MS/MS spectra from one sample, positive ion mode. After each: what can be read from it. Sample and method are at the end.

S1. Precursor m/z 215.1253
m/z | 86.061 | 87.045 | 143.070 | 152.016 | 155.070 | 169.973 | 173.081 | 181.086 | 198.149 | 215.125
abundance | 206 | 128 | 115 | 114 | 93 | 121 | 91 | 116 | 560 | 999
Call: Best ion formula, uncertain: C9H20NaO4+. This ion alone may not settle the call. It comes off at 1.9 min.

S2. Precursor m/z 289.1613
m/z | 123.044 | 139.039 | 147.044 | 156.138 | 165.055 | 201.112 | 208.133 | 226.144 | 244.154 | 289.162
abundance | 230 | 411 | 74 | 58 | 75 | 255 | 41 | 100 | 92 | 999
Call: Best ion formula, uncertain: C12H26NaO6+. This ion alone may not settle the call. It comes off at 1.9 min.

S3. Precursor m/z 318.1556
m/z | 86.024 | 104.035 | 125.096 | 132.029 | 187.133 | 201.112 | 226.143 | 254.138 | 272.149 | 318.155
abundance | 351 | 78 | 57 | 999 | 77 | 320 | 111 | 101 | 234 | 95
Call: Best ion formula, uncertain: C14H24NO7+. This spectrum alone may not be enough to confirm it. Confidence 0.73. It comes off at 1.9 min.
Peak formulas, by exact mass: 318.155 = precursor; 272.149 = C13H22NO5+ (CH2O2 lost); 254.138 = C13H20NO4+ (CH2O2 + H2O lost); 226.143 = C12H20NO3+ (C2H4O4 lost); 201.112 = C10H17O4+; 187.133 = C10H19O3+; 132.029 = C4H6NO4+; 125.096 = C8H13O+; 104.035 = C3H6NO3+; 86.024 = C3H4NO2+

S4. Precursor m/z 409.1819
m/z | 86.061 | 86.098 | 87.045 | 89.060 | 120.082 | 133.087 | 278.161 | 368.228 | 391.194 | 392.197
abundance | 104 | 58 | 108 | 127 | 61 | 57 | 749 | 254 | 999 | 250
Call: Low-mass fragments fit 89.060 C4H9O2+, 87.045 C4H7O2+, 86.061 C4H8NO+. It comes off at 1.9 min.

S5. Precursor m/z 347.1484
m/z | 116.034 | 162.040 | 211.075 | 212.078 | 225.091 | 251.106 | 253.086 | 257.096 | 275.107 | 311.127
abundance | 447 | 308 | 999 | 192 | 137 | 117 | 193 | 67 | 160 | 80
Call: Tentatively Oc1ccc2cc1-c1cc(ccc1O)CC(O)C(O)CC(O)C(O)C2 or a related isomer (C19H22O6, [M+H]+). Confidence 0.50. It comes off at 2.0 min.
Ranked candidates for C19H22O6 [M+H]+: Oc1ccc2cc1-c1cc(ccc1O)CC(O)C(O)CC(O)C(O)C2: 35%; Oc1ccc2cc1-c1cc(ccc1O)CC(O)C(O)C(O)CC(O)C2: 11%; not listed: 54%
Peak formulas, by exact mass: 311.127 = C19H19O4+ (2 H2O lost); 275.107 = C19H15O2+ (H8O4 lost); 257.096 = C19H13O+ (H10O5 lost); 253.086 = C16H13O3+ (C3H10O3 lost); 251.106 = C17H15O2+ (C2H8O4 lost); 225.091 = C15H13O2+; 211.075 = C14H11O2+

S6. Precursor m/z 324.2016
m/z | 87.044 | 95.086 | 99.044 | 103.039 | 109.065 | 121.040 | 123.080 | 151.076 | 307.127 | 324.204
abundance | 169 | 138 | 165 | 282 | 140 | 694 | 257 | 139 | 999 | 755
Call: Low-mass fragments fit 109.065 C7H9O+, 103.039 C4H7O3+, 99.044 C5H7O2+, 95.086 C7H11+, 87.044 C4H7O2+. It comes off at 2.0 min.

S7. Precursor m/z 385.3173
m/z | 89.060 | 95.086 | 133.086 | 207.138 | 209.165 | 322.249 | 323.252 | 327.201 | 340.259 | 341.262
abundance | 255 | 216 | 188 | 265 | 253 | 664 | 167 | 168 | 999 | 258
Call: Precursor loses C2H7N to 340.259. Low-mass fragments fit 95.086 C7H11+, 89.060 C4H9O2+. It comes off at 2.0 min.

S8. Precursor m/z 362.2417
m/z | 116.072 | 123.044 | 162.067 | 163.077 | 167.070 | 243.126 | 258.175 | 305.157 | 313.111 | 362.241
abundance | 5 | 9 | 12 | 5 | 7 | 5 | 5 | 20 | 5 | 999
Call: The ion is C18H33N3NaO3+. This ion alone may not settle the call. It comes off at 2.0 min.

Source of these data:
Source given for the study: environmental samples
Mass spectrometer: Q Exactive
Study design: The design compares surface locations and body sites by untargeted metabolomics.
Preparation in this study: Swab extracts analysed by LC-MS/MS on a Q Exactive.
Material: car surface swab
Study: MS Human habitat Group 3
